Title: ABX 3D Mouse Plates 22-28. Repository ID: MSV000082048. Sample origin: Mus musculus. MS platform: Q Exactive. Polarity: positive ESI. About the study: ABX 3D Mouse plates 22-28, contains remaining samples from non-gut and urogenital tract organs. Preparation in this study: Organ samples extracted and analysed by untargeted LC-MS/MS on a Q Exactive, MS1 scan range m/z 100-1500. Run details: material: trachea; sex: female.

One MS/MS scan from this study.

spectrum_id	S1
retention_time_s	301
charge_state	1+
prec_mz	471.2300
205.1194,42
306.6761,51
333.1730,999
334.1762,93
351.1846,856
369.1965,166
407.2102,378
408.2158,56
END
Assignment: Tentative formulas, best first: C26H35N2O4S+, score 0.11.
